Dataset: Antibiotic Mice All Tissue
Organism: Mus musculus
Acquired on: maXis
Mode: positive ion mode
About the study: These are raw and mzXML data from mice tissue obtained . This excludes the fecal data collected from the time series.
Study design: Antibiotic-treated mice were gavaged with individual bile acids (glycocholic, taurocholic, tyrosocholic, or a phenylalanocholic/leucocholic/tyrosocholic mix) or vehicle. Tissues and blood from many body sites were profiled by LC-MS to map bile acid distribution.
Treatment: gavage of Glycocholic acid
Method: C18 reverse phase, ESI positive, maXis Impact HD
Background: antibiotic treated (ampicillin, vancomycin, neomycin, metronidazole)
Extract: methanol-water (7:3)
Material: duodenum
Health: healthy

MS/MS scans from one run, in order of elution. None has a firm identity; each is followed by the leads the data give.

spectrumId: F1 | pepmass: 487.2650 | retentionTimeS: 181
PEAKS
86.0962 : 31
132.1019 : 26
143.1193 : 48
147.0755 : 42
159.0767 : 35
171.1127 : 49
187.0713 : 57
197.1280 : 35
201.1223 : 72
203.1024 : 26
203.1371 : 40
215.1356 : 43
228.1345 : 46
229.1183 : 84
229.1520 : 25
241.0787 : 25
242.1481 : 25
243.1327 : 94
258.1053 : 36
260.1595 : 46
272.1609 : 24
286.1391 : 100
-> Small ions: 86.0962 C5H12N+. Often a marker: 86.0962 (leucine or isoleucine immonium); isomers are possible. No confident formula. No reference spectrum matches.

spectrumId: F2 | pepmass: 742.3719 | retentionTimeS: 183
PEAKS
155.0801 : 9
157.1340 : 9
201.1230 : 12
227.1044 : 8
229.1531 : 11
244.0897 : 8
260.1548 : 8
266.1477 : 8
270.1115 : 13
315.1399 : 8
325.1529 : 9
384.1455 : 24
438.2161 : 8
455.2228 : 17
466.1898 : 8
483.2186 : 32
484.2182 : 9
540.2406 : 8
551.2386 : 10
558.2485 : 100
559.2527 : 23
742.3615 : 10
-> Small ions: 157.1340 C8H17N2O+. Ranked ion formulas (unconfirmed): C31H52N9O12+, score 0.13. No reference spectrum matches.

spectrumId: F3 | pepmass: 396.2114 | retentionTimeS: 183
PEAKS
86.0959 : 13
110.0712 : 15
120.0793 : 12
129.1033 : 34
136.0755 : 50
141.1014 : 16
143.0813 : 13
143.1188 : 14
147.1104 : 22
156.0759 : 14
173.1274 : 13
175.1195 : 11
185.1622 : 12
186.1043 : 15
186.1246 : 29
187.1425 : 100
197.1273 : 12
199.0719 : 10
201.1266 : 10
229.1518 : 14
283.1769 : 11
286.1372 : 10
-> Ion C19H30N3O6+, likely [M+H]+ of C19H29N3O6; structure open. Class: Polypeptides. This scan alone may not settle the call.
Peaks:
  86.0959: C5H12N+
  110.0712: C5H8N3+
  120.0793: C8H10N+
  136.0755: C8H10NO+
  141.1014: C7H13N2O+
  143.0813: C6H11N2O2+
  156.0759: C6H10N3O2+
  173.1274: C8H17N2O2+
  187.1425: C9H19N2O2+
  197.1273: C10H17N2O2+
  199.0719: C8H11N2O4+
  201.1266: C14H17O+
  229.1518: C11H21N2O3+
  286.1372: C12H20N3O5+
Chance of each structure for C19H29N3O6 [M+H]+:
  Thr-Ile-Tyr, CCC(C)C(NC(=O)C(N)C(C)O)C(=O)NC(Cc1ccc(O)cc1)C(=O)O: 0.07
  Thr-Leu-Tyr, CC(C)CC(NC(=O)C(N)C(C)O)C(=O)NC(Cc1ccc(O)cc1)C(=O)O: 0.07
  other: 0.86

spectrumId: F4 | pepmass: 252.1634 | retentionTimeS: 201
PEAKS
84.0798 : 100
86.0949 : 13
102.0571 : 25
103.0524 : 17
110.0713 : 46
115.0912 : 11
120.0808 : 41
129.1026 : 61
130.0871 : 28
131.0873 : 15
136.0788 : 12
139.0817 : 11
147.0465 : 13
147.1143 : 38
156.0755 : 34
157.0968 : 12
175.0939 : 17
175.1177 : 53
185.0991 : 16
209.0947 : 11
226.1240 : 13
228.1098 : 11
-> Small ions: 86.0949 C5H12N+. No confident formula. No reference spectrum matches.

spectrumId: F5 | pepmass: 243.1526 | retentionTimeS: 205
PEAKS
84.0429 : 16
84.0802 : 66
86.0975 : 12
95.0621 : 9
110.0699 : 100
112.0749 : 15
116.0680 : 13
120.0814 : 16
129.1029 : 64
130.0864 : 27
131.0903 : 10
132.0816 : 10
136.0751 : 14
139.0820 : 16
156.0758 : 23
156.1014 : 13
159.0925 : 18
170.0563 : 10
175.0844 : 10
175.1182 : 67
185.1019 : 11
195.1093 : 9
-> Small ions: 129.1029 C6H13N2O+, 84.0802 C5H10N+. Often a marker: 84.0802 (lysine or pipecolate immonium); isomers are possible. No confident formula. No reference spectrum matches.

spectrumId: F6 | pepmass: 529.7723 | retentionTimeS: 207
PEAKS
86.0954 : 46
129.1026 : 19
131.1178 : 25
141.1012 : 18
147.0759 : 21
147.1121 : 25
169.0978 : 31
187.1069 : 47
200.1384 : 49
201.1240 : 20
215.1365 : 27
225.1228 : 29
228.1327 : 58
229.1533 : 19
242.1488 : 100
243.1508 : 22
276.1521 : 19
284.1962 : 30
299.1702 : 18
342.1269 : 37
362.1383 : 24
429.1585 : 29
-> Small ions: 129.1026 C6H13N2O+, 86.0954 C5H12N+. Often a marker: 86.0954 (leucine or isoleucine immonium); isomers are possible. No confident formula. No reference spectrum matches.

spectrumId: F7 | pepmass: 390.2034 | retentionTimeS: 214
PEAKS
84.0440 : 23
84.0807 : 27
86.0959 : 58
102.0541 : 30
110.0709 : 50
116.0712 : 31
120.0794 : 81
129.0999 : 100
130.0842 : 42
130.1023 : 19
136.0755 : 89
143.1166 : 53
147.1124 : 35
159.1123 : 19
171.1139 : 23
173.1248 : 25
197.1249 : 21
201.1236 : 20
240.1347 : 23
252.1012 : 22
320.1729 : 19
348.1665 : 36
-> Small ions: 116.0712 C5H10NO2+, 102.0541 C4H8NO2+, 86.0959 C5H12N+, 84.0807 C5H10N+, 84.0440 C4H6NO+. Often a marker: 86.0959 (leucine or isoleucine immonium), 84.0807 (lysine or pipecolate immonium), 84.0440 (glutamate or glutamine fragment); isomers are possible. No confident formula. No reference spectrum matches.

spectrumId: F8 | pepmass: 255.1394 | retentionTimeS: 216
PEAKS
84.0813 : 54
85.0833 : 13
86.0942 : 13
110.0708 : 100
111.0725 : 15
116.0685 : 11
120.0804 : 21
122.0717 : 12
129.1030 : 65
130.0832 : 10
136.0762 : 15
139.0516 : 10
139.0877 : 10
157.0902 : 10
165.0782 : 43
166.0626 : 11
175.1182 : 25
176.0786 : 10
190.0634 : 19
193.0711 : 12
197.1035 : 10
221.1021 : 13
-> Small ions: 84.0813 C5H10N+. Often a marker: 84.0813 (lysine or pipecolate immonium); isomers are possible. No confident formula. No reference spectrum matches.

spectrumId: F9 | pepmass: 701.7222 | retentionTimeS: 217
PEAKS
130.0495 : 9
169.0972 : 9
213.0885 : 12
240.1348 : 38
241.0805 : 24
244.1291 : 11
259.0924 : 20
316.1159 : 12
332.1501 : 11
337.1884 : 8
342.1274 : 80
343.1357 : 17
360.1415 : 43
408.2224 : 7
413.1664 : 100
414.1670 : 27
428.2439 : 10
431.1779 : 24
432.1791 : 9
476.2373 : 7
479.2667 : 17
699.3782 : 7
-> Small ions: 130.0495 C5H8NO3+. No confident formula. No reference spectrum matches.

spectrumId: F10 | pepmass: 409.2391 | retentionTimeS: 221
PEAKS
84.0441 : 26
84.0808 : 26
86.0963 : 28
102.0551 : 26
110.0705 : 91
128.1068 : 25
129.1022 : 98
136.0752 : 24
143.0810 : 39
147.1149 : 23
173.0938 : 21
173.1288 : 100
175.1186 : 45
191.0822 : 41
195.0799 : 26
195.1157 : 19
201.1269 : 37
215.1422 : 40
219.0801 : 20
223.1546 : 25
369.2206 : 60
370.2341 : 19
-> Small ions: 102.0551 C4H8NO2+, 86.0963 C5H12N+, 84.0808 C5H10N+, 84.0441 C4H6NO+. Often a marker: 86.0963 (leucine or isoleucine immonium), 84.0808 (lysine or pipecolate immonium), 84.0441 (glutamate or glutamine fragment); isomers are possible. No confident formula. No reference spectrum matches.

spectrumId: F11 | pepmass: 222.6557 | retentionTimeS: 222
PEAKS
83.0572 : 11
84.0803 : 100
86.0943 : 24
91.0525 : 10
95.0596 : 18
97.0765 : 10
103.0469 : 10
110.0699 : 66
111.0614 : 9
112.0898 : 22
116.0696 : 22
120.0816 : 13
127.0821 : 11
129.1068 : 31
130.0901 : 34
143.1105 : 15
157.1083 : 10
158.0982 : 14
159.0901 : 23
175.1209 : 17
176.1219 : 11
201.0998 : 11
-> No confident formula. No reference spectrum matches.

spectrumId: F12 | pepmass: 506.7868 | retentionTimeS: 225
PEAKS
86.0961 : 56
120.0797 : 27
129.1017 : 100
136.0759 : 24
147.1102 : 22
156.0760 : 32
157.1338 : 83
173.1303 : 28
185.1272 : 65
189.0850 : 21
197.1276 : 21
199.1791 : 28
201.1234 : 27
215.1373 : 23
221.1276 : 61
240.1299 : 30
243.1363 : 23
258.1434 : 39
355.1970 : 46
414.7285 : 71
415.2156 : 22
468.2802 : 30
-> Small ions: 157.1338 C8H17N2O+, 136.0759 C8H10NO+, 86.0961 C5H12N+. Often a marker: 136.0759 (tyrosine immonium), 86.0961 (leucine or isoleucine immonium); isomers are possible. No confident formula. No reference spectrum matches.

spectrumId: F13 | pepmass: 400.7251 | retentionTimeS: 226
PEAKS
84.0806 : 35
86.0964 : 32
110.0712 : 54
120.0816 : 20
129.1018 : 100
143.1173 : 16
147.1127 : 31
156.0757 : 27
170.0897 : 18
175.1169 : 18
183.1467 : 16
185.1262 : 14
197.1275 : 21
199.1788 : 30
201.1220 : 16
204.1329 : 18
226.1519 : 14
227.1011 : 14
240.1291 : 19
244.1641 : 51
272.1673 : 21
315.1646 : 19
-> Small ions: 86.0964 C5H12N+, 84.0806 C5H10N+. Often a marker: 86.0964 (leucine or isoleucine immonium), 84.0806 (lysine or pipecolate immonium); isomers are possible. No confident formula. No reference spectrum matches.

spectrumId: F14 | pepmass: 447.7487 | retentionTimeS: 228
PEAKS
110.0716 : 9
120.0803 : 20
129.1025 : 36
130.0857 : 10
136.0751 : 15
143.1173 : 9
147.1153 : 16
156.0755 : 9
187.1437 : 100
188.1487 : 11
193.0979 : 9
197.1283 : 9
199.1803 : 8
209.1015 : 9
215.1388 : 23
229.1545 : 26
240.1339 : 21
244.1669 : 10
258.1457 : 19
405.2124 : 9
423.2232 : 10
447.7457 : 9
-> Small ions: 129.1025 C6H13N2O+, 120.0803 C8H10N+. Often a marker: 120.0803 (phenylalanine immonium); isomers are possible. No confident formula. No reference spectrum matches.

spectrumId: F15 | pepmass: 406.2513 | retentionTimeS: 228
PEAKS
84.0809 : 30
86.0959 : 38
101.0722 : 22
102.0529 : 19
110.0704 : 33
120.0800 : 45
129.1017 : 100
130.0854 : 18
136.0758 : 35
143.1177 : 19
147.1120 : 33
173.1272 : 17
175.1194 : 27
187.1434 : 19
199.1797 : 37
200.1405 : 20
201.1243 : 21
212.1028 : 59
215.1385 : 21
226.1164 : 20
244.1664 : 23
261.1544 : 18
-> Small ions: 136.0758 C8H10NO+, 120.0800 C8H10N+, 86.0959 C5H12N+, 84.0809 C5H10N+. Often a marker: 136.0758 (tyrosine immonium), 120.0800 (phenylalanine immonium), 86.0959 (leucine or isoleucine immonium); isomers are possible. No confident formula. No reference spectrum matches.

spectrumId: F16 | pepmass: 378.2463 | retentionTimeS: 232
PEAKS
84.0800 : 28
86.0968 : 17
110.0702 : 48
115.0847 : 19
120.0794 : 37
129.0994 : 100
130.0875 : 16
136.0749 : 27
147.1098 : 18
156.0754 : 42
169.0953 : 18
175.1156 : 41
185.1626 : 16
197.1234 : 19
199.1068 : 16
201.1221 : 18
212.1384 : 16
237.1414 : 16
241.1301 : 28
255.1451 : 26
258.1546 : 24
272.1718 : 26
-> Small ions: 115.0847 C5H11N2O+, 86.0968 C5H12N+, 84.0800 C5H10N+. Often a marker: 86.0968 (leucine or isoleucine immonium), 84.0800 (lysine or pipecolate immonium); isomers are possible. No confident formula. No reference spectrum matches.

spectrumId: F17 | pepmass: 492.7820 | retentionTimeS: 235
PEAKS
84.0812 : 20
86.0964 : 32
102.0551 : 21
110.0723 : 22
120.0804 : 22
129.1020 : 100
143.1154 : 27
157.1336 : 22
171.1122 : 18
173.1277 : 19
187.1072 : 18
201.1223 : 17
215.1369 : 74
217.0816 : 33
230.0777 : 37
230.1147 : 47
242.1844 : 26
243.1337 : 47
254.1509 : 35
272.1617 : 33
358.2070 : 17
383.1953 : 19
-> Small ions: 157.1336 C8H17N2O+, 120.0804 C8H10N+, 102.0551 C4H8NO2+, 86.0964 C5H12N+, 84.0812 C5H10N+. Often a marker: 120.0804 (phenylalanine immonium), 86.0964 (leucine or isoleucine immonium), 84.0812 (lysine or pipecolate immonium); isomers are possible. No confident formula. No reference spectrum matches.

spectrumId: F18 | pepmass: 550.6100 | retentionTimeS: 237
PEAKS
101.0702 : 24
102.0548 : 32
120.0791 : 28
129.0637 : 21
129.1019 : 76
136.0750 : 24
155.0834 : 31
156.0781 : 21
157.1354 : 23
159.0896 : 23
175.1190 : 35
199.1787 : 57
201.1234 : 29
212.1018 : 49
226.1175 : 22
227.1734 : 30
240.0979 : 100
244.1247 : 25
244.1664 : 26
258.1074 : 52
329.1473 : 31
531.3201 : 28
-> Small ions: 102.0548 C4H8NO2+, 101.0702 C4H9N2O+. No confident formula. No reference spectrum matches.

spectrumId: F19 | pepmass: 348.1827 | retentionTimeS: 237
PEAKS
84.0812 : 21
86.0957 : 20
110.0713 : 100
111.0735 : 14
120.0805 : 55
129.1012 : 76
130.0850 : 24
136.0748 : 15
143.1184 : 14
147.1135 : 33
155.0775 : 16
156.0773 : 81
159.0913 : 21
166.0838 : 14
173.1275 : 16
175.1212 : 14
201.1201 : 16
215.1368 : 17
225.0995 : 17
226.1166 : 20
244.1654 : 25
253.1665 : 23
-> Small ions: 143.1184 C7H15N2O+, 120.0805 C8H10N+, 86.0957 C5H12N+, 84.0812 C5H10N+. Often a marker: 120.0805 (phenylalanine immonium), 86.0957 (leucine or isoleucine immonium), 84.0812 (lysine or pipecolate immonium); isomers are possible. No confident formula. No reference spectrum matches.

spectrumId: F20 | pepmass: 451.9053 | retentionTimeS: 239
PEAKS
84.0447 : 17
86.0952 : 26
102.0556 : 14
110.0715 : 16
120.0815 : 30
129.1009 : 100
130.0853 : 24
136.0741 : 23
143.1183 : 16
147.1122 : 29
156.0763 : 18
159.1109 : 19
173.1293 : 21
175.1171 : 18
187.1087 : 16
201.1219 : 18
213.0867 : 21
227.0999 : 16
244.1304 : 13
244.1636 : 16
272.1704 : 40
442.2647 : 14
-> Small ions: 143.1183 C7H15N2O+, 102.0556 C4H8NO2+, 86.0952 C5H12N+, 84.0447 C4H6NO+. Often a marker: 86.0952 (leucine or isoleucine immonium), 84.0447 (glutamate or glutamine fragment); isomers are possible. No confident formula. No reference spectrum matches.

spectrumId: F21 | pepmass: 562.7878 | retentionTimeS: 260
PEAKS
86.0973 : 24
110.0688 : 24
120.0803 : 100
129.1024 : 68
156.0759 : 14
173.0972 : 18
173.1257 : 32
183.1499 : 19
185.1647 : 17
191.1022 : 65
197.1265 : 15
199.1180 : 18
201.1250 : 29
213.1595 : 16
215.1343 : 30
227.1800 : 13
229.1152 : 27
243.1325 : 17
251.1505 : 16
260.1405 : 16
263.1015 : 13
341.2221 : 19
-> Small ions: 120.0803 C8H10N+, 86.0973 C5H12N+. Often a marker: 120.0803 (phenylalanine immonium), 86.0973 (leucine or isoleucine immonium); isomers are possible. No confident formula. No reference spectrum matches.

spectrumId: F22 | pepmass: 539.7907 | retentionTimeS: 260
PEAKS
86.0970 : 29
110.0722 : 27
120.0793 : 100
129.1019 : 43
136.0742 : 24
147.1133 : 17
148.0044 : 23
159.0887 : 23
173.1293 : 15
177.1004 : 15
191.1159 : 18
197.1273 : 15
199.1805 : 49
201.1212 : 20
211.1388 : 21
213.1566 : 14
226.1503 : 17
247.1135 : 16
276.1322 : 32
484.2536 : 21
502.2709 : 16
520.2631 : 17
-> Small ions: 86.0970 C5H12N+. Often a marker: 86.0970 (leucine or isoleucine immonium); isomers are possible. No confident formula. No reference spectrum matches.
